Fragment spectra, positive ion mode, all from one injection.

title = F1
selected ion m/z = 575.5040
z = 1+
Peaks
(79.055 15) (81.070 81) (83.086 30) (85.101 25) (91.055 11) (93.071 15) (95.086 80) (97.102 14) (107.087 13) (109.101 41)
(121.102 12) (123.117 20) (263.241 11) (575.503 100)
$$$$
Tentative composition C37H67O4+. The call may need more than this one scan. Elutes at 6.3 min.
Assigned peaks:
  79.055: C6H7+
  81.070: C6H9+
  83.086: C6H11+
  85.101: C6H13+
  91.055: C7H7+
  93.071: C7H9+
  95.086: C7H11+
  97.102: C7H13+
  107.087: C8H11+
  109.101: C8H13+
  121.102: C9H13+
  123.117: C9H15+
  575.503: C37H67O4+ precursor

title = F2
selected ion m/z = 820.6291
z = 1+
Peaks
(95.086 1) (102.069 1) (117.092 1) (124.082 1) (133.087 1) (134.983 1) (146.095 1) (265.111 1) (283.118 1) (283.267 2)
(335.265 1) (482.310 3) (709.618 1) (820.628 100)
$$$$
Likely the lipid HexCer 40:2;O3 (C46H87NO9, [M+Na]+). This ion alone may not settle the call. Elutes at 6.5 min.
Assigned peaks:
  95.086: C7H11+
  117.092: C6H13O2+
  146.095: C8H13NNa+
  265.111: C17H15NO2+•
  283.118: C14H19O6+
  820.628: C46H87NNaO9+ precursor

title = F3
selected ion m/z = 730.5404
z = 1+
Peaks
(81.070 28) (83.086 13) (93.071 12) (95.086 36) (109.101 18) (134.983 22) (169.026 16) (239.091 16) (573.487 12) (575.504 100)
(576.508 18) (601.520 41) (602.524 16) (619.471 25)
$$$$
[M+H]+ of C40H76NO8P; a weak lead is PE-NMe(16:1(9Z)/18:1(11Z)), CCCCCCC=CCCCCCCCCCC(=O)OC(COC(=O)CCCCCCCC=CCCCCCC)COP(=O)(O)OCCNC or something close to it. Class: Glycerophospholipids. A better scan would help confirm this. Elutes at 6.5 min.
Assigned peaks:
  81.070: C6H9+
  83.086: C6H11+
  93.071: C7H9+
  95.086: C7H11+
  109.101: C8H13+
  134.983: C3H4O4P+
  169.026: C4H10O5P+
  239.091: C12H15O5+
  573.487: C37H65O4+
  575.504: C37H67O4+
  601.520: C39H69O4+
  619.471: C34H68O7P+

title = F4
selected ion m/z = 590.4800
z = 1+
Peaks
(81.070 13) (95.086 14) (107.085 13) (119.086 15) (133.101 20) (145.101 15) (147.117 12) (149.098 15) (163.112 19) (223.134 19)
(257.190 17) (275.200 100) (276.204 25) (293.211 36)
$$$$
Tentative composition C36H64NO5+. A better scan would help confirm this. Elutes at 6.3 min.
Assigned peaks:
  81.070: C6H9+
  95.086: C7H11+
  107.085: C8H11+
  119.086: C9H11+
  133.101: C10H13+
  145.101: C11H13+
  147.117: C11H15+
  163.112: C11H15O+
  223.134: C13H19O3+
  257.190: C18H25O+
  275.200: C18H27O2+
  293.211: C18H29O3+

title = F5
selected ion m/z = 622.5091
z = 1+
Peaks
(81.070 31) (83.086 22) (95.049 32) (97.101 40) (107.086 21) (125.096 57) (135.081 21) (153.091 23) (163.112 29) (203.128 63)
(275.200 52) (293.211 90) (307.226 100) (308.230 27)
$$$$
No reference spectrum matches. No formula scored well. By mass alone: 107.086 C8H11+, 97.101 C7H13+, 83.086 C6H11+, 81.070 C6H9+. Elutes at 6.3 min.

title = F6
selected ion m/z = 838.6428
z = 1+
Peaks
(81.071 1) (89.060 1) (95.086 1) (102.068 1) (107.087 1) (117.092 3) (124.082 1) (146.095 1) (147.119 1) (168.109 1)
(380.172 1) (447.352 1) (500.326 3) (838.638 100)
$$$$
Tentative composition C46H89NNaO10+. This ion alone may not settle the call. Elutes at 6.3 min.

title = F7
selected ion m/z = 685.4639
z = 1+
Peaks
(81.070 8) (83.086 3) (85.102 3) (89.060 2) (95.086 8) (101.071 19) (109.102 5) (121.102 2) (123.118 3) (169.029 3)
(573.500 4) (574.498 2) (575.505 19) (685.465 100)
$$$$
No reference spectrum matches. No formula scored well. By mass alone: 121.102 C9H13+, 109.102 C8H13+, 101.071 C4H9N2O+, 95.086 C7H11+, 89.060 C4H9O2+, 85.102 C6H13+, 83.086 C6H11+, 81.070 C6H9+. Elutes at 6.4 min.

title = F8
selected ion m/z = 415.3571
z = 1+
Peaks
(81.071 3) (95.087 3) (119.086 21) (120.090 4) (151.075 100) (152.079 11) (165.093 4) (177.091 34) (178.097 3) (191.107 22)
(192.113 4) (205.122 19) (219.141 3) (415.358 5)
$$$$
Tentative composition C28H47O2+. Class: Prenol lipids. Elutes at 6.5 min.
Assigned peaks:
  119.086: C9H11+
  151.075: C9H11O2+
  177.091: C11H13O2+
  191.107: C12H15O2+
  205.122: C13H17O2+
  415.358: C28H47O2+ precursor
Chance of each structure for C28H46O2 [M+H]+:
  CC(C)=CCCC(C)CCCC(C)CCCC1(C)CCc2cc(O)c(C)c(C)c2O1: 28%
  CC(C)=CCCC(C)CCCC(C)CCCC1(C)CCc2c(C)c(O)cc(C)c2O1: 13%
  none of these: 59%

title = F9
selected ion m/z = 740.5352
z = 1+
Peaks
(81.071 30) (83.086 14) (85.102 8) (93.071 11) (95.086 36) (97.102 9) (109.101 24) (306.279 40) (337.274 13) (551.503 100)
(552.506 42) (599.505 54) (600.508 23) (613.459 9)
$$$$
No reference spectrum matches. No formula scored well. By mass alone: 109.101 C8H13+, 97.102 C7H13+, 95.086 C7H11+, 93.071 C7H9+, 85.102 C6H13+, 83.086 C6H11+, 81.071 C6H9+. Elutes at 6.3 min.

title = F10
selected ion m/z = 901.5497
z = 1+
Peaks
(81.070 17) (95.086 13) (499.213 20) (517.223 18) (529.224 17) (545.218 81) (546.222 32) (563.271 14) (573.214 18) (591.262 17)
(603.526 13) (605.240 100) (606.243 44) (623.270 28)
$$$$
Ion C55H73N4O7+, likely [M+H]+ of C55H72N4O7; structure open. A better scan would help confirm this. Elutes at 6.3 min.
Assigned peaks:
  81.070: C6H9+
  95.086: C7H11+
  545.218: C33H29N4O4+
  573.214: C34H29N4O5+
  591.262: C35H35N4O5+
  605.240: C35H33N4O6+
Chance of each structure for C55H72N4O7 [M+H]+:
  C=Cc1c(C)c2cc3nc(c4c5[nH]c(cc6nc(cc1[nH]2)C(C=O)=C6CC)c(C)c5C(=O)C4(O)C(=O)OC)C(CCC(=O)OCC=C(C)CCCC(C)CCCC(C)CCCC(C)C)C3C: 25%
  none of these: 75%

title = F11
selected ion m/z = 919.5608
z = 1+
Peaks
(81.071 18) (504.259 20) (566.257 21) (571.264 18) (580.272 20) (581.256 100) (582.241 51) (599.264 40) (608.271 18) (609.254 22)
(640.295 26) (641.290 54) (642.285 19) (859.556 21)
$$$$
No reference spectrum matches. No formula scored well. By mass alone: 81.071 C6H9+. Elutes at 6.2 min.

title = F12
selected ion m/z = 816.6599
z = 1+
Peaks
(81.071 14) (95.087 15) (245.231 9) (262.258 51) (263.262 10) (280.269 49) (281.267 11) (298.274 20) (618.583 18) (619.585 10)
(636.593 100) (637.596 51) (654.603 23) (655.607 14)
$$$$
Ion C46H90NO10+, likely [M+H]+ of C46H89NO10; structure open. Elutes at 6.3 min.
Assigned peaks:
  81.071: C6H9+
  298.274: C18H36NO2+
  618.583: C40H76NO3+
  619.585: C44H75O+
  636.593: C40H78NO4+
  637.596: C44H77O2+
  654.603: C40H80NO5+
  655.607: C44H79O3+

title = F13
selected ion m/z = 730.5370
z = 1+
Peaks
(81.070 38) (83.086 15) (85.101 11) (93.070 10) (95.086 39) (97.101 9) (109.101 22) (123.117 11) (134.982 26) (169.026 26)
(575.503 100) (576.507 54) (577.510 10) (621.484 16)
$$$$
The ion is C40H77NO8P+. Class: Glycerophospholipids. A better scan would help confirm this. Elutes at 6.2 min.
Assigned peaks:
  81.070: C6H9+
  83.086: C6H11+
  85.101: C6H13+
  93.070: C7H9+
  95.086: C7H11+
  97.101: C7H13+
  109.101: C8H13+
  123.117: C9H15+
  169.026: C4H10O5P+
  575.503: C37H67O4+
  621.484: C34H70O7P+

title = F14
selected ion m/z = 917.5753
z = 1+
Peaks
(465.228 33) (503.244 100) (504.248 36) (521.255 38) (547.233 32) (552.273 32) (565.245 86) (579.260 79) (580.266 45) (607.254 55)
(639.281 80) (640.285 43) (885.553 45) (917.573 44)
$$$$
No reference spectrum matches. No formula scored well. Precursor loses CH4O to 885.553. Elutes at 6.5 min.

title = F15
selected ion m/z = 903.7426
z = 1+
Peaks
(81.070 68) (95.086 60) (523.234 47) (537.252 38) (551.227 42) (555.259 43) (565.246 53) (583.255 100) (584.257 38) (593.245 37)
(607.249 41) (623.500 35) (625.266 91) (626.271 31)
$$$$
Tentative composition C57H100NaO6+. A better scan would help confirm this. Much of the strong signal is not assigned to this ion. Elutes at 6.3 min.

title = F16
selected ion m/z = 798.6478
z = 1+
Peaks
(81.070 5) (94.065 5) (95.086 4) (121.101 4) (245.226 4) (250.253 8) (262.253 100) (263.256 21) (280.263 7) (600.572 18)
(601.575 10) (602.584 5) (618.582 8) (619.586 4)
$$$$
Tentatively the lipid HexCer 40:2;O3 (C46H87NO9, [M+H]+). Elutes at 6.5 min.
Assigned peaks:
  81.070: C6H9+
  94.065: C6H8N+
  95.086: C7H11+
  121.101: C9H13+
  250.253: C17H32N+
  262.253: C18H32N+
  280.263: C18H34NO+
  600.572: C40H74NO2+
  602.584: C40H76NO2+
  618.582: C40H76NO3+
  619.586: C44H75O+

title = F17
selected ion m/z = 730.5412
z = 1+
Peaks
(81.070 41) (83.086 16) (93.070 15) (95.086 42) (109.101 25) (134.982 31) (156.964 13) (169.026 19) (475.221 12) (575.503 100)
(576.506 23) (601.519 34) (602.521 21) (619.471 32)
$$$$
Tentative composition C40H77NO8P+. A better scan would help confirm this. Elutes at 6.4 min.
Assigned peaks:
  81.070: C6H9+
  83.086: C6H11+
  93.070: C7H9+
  95.086: C7H11+
  109.101: C8H13+
  169.026: C4H10O5P+
  575.503: C37H67O4+
  601.519: C39H69O4+
  619.471: C34H68O7P+

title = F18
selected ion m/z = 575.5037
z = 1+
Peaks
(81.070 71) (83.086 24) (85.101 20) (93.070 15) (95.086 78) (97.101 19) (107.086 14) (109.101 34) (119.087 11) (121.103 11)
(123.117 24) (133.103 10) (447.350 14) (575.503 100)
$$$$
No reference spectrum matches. No formula scored well. By mass alone: 123.117 C9H15+, 109.101 C8H13+, 107.086 C8H11+, 97.101 C7H13+, 95.086 C7H11+, 93.070 C7H9+, 85.101 C6H13+, 83.086 C6H11+, 81.070 C6H9+. Elutes at 6.4 min.

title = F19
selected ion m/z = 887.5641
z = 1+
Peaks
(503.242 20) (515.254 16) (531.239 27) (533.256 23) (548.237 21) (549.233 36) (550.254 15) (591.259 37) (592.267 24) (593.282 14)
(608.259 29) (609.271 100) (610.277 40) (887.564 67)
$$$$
Tentative composition C55H75N4O6+. Class: Tetrapyrroles and derivatives. Elutes at 6.2 min.
Assigned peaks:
  515.254: C31H35N2O5+
  531.239: C33H31N4O3+
  533.256: C33H33N4O3+
  591.259: C35H35N4O5+
  592.267: C37H38NO6+
  593.282: C37H39NO6+•
  608.259: C35H36N4O6+•
  609.271: C35H37N4O6+
  610.277: C35H38N4O6+•
  887.564: C55H75N4O6+ precursor
Chance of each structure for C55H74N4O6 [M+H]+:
  Bacteriochlorophyll B, CC=C1c2cc3[nH]c4c(c3C)C(=O)C(C(=O)OC)c4c3nc(cc4[nH]c(cc(n2)C1C)c(C(C)=O)c4C)C(C)C3CCC(=O)OCC=C(C)CCCC(C)CCCC(C)CCCC(C)C: 21%
  C=Cc1c2[nH]c(c1C)C=C1NC(=C3c4[nH]c(c(C)c4C(=O)C3C(=O)OC)C=c3[nH]c(c(C=O)c3CC)=C2)C(CCC(=O)OCC=C(C)CCCC(C)CCCC(C)CCCC(C)C)C1C: 3%
  none of these: 76%

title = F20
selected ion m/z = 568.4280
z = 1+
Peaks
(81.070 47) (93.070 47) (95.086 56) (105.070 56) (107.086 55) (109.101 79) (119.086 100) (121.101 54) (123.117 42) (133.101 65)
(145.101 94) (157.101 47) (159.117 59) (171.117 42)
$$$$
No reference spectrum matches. Candidate ion formulas, none certain: C36H59NO2P+, score 0.09. By mass alone: 171.117 C13H15+, 159.117 C12H15+, 157.101 C12H13+, 145.101 C11H13+, 133.101 C10H13+, 123.117 C9H15+, 121.101 C9H13+, 119.086 C9H11+, 109.101 C8H13+, 107.086 C8H11+, 105.070 C8H9+, 95.086 C7H11+, 93.070 C7H9+, 81.070 C6H9+. Elutes at 6.2 min.

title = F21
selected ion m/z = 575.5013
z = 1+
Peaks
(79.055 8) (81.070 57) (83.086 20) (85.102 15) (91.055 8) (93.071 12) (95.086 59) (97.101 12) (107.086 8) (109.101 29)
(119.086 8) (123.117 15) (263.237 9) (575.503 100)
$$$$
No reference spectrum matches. Candidate ion formulas, none certain: C37H67O4+, score 0.51. The first would be C37H66O4 as [M+H]+. Assuming C37H67O4+: peaks explained: 263.237 C18H31O+, 123.117 C9H15+, 119.086 C9H11+, 109.101 C8H13+, 107.086 C8H11+, 97.101 C7H13+, 95.086 C7H11+, 93.071 C7H9+, 91.055 C7H7+, 85.102 C6H13+, 83.086 C6H11+, 81.070 C6H9+, 79.055 C6H7+. Elutes at 6.2 min.

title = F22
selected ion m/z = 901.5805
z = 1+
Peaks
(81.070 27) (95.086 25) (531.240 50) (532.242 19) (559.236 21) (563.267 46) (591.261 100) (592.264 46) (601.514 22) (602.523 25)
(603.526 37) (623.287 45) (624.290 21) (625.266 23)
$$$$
Tentative composition C56H77N4O6+. Elutes at 6.4 min.
Assigned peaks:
  81.070: C6H9+
  95.086: C7H11+
  531.240: C33H31N4O3+
  559.236: C34H31N4O4+
  563.267: C34H35N4O4+
  591.261: C35H35N4O5+
  603.526: C41H67N2O+
  623.287: C36H39N4O6+
Chance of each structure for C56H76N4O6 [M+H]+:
  C=CC1=C(C)C2=NC1=CC1=NC(=CC3=C(C)C4=C(O)C(OC)(C(=O)OC)C(=C5NC(=C2)C(C)C5CCC(=O)OCC=C(C)CCCC(C)CCCC(C)CCCC(C)C)C4=N3)C(CC)=C1C: 19%
  none of these: 81%

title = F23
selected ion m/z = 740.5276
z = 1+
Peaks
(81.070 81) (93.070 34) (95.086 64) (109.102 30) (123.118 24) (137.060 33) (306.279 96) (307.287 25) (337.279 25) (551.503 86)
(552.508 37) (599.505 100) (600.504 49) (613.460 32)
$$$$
The ion is C41H75NO8P+. Class: Glycerophospholipids. A better scan would help confirm this. Elutes at 6.2 min.
Assigned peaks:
  81.070: C6H9+
  93.070: C7H9+
  95.086: C7H11+
  109.102: C8H13+
  137.060: C8H9O2+
  306.279: C20H36NO+
  551.503: C35H67O4+
  599.505: C39H67O4+
  613.460: C35H66O6P+

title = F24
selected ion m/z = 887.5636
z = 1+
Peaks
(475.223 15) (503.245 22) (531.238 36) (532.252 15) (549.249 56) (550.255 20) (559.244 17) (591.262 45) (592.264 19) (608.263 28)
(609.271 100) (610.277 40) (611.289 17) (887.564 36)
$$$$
Tentative composition C55H75N4O6+. A better scan would help confirm this. Elutes at 6.4 min.
Assigned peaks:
  475.223: C28H31N2O5+
  531.238: C33H31N4O3+
  532.252: C35H34NO4+
  549.249: C33H33N4O4+
  559.244: C37H35O5+
  591.262: C35H35N4O5+
  608.263: C35H36N4O6+•
  609.271: C35H37N4O6+
  611.289: C35H39N4O6+
  887.564: C55H75N4O6+ precursor
Chance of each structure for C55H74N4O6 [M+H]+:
  Bacteriochlorophyll B, CC=C1c2cc3[nH]c4c(c3C)C(=O)C(C(=O)OC)c4c3nc(cc4[nH]c(cc(n2)C1C)c(C(C)=O)c4C)C(C)C3CCC(=O)OCC=C(C)CCCC(C)CCCC(C)CCCC(C)C: 13%
  C=Cc1c2[nH]c(c1C)C=C1NC(=C3c4[nH]c(c(C)c4C(=O)C3C(=O)OC)C=c3[nH]c(c(C=O)c3CC)=C2)C(CCC(=O)OCC=C(C)CCCC(C)CCCC(C)CCCC(C)C)C1C: 3%
  none of these: 84%

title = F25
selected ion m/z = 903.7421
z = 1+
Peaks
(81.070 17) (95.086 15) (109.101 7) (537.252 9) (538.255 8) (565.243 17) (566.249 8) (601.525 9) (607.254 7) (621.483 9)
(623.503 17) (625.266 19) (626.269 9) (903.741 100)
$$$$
Tentative composition C57H100NaO6+. Elutes at 6.5 min.

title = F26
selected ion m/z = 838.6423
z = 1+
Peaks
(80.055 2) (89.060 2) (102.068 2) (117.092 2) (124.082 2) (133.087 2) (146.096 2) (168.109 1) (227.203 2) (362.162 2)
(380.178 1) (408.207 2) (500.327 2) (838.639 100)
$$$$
Tentative composition C46H89NNaO10+. This ion alone may not settle the call. Elutes at 6.4 min.

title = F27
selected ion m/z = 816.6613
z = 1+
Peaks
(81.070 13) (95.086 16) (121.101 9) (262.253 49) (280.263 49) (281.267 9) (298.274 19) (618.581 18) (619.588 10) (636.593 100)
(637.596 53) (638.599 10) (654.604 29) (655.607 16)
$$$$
Ion C46H90NO10+, likely [M+H]+ of C46H89NO10; structure open. Elutes at 6.4 min.
Assigned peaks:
  81.070: C6H9+
  95.086: C7H11+
  121.101: C9H13+
  262.253: C18H32N+
  280.263: C18H34NO+
  298.274: C18H36NO2+
  618.581: C40H76NO3+
  636.593: C40H78NO4+
  637.596: C44H77O2+
  654.604: C40H80NO5+
  655.607: C44H79O3+

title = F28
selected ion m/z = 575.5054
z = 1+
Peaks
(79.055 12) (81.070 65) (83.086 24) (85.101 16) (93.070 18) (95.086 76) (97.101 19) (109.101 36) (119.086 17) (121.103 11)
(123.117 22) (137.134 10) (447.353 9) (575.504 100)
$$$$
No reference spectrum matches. Candidate ion formulas, none certain: C37H67O4+, score 0.54. The first would be C37H66O4 as [M+H]+. Assuming C37H67O4+: peaks explained: 123.117 C9H15+, 119.086 C9H11+, 109.101 C8H13+, 97.101 C7H13+, 95.086 C7H11+, 93.070 C7H9+, 85.101 C6H13+, 83.086 C6H11+, 81.070 C6H9+, 79.055 C6H7+. Elutes at 6.5 min.

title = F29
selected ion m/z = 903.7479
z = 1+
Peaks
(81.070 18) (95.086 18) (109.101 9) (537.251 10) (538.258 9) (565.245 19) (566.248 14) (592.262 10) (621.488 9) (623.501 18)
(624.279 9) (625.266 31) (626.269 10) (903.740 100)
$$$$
Tentative composition C57H100NaO6+. Elutes at 6.4 min.

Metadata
Organism or sample type: Zea mays
MS platform: Q-Exactive
Study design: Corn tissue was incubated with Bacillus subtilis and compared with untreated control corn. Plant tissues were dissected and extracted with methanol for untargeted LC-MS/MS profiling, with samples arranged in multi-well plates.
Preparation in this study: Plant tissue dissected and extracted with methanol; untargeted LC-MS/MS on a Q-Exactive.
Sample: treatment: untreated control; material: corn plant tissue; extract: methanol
Dataset: Corn-Bacillus Interaction V
Repository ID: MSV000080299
